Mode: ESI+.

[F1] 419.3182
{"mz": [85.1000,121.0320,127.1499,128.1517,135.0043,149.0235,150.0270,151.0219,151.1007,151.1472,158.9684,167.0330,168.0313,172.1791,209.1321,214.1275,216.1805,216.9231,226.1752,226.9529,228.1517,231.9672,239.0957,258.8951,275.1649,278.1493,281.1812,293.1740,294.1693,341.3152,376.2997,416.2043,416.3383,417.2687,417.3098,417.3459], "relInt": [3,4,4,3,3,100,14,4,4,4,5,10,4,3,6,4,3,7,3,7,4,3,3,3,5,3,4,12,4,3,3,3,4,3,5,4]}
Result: Likely formula C26H42O4 ([M+H]+, ion C26H43O4+). Estimated probability 0.80. tR 13.7 min.
Peak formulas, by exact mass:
- m/z 149.0235 C8H5O3+
- m/z 167.0330 C8H7O4+
- m/z 209.1321 C16H17+
- m/z 293.1740 C17H25O4+

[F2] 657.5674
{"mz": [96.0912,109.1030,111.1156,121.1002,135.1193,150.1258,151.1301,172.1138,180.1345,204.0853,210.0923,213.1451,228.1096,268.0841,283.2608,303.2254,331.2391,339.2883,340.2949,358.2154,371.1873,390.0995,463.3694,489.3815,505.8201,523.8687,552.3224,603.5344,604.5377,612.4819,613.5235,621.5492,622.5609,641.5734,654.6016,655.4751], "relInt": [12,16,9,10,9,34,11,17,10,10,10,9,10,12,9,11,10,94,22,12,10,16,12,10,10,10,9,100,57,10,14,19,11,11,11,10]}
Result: Tentative composition C39H77O7+. Estimated probability 0.58. tR 13.8 min.
Peak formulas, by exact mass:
- m/z 111.1156 C8H15+
- m/z 121.1002 C9H13+
- m/z 283.2608 C18H35O2+
- m/z 339.2883 C21H39O3+
- m/z 603.5344 C39H71O4+ loss of 3 H2O
- m/z 604.5377 C39H72O4+•

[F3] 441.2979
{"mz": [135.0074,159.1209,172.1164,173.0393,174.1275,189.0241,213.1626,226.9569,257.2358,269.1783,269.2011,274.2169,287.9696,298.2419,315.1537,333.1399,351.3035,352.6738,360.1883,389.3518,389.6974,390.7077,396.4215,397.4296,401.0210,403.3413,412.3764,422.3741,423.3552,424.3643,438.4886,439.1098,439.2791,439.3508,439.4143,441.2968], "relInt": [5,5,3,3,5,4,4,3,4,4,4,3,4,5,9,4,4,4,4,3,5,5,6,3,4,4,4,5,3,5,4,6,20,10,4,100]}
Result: Tentative composition C26H42NaO4+. Another ion of the same compound would help confirm this. tR 13.5 min.

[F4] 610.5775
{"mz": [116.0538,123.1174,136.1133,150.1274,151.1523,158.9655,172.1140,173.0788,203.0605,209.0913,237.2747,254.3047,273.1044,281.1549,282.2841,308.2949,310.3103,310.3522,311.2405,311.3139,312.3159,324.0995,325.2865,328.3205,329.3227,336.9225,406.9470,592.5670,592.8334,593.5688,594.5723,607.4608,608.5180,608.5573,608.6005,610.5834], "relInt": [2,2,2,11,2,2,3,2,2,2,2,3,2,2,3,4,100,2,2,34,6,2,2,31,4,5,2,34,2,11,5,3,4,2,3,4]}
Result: Likely formula C38H75NO4 ([M+H]+, ion C38H76NO4+). Estimated probability 0.95. tR 14.3 min.
Peak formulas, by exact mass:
- m/z 150.1274 C10H16N+
- m/z 308.2949 C20H38NO+
- m/z 310.3103 C20H40NO+
- m/z 328.3205 C20H42NO2+

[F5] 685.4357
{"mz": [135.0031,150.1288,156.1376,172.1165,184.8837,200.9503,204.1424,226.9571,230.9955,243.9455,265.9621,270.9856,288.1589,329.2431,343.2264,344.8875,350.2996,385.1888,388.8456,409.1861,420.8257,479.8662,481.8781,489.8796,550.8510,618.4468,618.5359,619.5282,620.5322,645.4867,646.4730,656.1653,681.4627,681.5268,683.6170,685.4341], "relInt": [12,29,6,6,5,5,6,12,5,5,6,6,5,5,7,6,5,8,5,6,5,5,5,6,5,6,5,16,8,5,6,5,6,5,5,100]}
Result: Tentative composition C42H63NaO4P+. Another ion of the same compound would help confirm this. tR 13.4 min.

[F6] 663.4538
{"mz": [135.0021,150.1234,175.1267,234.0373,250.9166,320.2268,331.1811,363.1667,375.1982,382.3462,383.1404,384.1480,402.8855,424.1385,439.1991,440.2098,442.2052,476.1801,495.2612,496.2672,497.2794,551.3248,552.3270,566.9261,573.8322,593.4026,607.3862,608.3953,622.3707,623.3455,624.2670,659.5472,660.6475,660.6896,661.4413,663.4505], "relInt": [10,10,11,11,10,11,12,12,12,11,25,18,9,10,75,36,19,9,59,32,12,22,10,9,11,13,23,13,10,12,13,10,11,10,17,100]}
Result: Composition C42H64O4P+; not identified further. tR 13.5 min.

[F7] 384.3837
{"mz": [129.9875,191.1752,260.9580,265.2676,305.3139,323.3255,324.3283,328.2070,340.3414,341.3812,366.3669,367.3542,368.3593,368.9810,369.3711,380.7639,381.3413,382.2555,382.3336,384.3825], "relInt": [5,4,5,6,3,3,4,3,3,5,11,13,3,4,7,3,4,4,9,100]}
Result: Tentative composition C24H50NO2+. A better scan would help confirm this. tR 13.5 min.

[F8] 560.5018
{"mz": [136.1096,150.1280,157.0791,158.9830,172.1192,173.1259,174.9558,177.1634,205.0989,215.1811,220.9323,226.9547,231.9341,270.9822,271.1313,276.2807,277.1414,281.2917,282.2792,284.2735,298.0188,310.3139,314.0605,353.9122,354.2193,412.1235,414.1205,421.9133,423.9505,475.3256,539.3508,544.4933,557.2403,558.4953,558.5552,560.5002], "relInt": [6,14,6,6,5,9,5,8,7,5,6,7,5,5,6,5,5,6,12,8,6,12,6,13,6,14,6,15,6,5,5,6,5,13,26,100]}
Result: Tentative composition C34H67NNaO3+. Another ion of the same compound would help confirm this. tR 13.4 min.

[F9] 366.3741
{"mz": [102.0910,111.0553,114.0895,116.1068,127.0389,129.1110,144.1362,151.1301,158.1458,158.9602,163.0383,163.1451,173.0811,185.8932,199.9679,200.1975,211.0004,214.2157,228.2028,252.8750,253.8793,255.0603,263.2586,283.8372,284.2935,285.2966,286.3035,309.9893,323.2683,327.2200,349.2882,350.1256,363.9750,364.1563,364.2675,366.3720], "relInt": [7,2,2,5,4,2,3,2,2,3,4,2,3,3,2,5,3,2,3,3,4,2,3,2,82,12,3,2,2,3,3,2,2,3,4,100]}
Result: Likely formula C24H47NO ([M+H]+, ion C24H48NO+). Estimated probability 0.72. tR 13.7 min.
Peak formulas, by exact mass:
- m/z 102.0910 C5H12NO+
- m/z 116.1068 C6H14NO+
- m/z 284.2935 C18H38NO+ loss of C6H10
- m/z 366.3720 C24H48NO+ (precursor)

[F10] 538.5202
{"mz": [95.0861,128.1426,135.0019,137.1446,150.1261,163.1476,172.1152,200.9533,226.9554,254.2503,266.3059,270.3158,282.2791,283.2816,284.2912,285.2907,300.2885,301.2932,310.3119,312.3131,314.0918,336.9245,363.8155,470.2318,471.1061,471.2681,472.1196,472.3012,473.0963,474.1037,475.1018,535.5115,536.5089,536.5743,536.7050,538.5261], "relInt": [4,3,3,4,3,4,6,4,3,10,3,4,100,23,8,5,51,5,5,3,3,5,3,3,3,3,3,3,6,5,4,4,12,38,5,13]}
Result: Tentatively the lipid Cer 34:1;O2 (C34H67NO3, [M+H]+). Estimated probability 0.52. tR 13.5 min.
Peak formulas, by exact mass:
- m/z 282.2791 C18H36NO+
- m/z 300.2885 C18H38NO2+

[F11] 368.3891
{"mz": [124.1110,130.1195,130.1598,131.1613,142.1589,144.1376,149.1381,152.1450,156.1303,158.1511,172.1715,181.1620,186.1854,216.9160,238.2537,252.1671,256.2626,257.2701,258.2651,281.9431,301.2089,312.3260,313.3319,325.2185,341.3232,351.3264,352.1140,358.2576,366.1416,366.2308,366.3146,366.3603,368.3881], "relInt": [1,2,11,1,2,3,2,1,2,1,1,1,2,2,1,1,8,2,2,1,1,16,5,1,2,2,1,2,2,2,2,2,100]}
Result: Tentative composition C24H50NO+. Estimated probability 0.59. tR 14.2 min.
Peak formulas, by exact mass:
- m/z 124.1110 C8H14N+
- m/z 142.1589 C9H20N+
- m/z 144.1376 C8H18NO+
- m/z 186.1854 C11H24NO+
- m/z 256.2626 C16H34NO+
- m/z 312.3260 C20H42NO+ loss of C4H8
- m/z 368.3881 C24H50NO+ (precursor)

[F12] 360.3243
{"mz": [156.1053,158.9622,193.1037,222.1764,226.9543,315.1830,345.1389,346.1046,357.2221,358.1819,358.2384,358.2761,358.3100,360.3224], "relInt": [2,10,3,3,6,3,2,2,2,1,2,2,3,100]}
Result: Composition C22H43NNaO+; not identified further. Another ion of the same compound would help confirm this. tR 13.2 min.

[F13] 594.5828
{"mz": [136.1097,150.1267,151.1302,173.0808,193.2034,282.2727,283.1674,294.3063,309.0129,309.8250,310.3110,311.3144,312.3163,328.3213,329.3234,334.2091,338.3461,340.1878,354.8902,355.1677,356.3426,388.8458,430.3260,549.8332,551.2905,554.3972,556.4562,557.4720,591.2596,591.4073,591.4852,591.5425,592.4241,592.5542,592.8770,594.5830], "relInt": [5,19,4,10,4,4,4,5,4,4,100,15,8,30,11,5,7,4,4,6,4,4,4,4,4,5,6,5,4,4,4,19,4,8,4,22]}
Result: Tentative composition C38H76NO3+. tR 14.1 min.

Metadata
Organism or sample type: Actinomyces naeslundii
Instrument: maXis
Preparation in this study: Biofilm cultures extracted with ethyl acetate, then acetonitrile/methanol; UHPLC Kinetex C18 column, Bruker maXis qTOF, ESI positive mode, m/z 100-2000, data-dependent MS/MS.
Time: 72 h
Medium: SHI medium
Material: bacterial culture extract
Data set: Actinomyces naeslundi oral isolate
MassIVE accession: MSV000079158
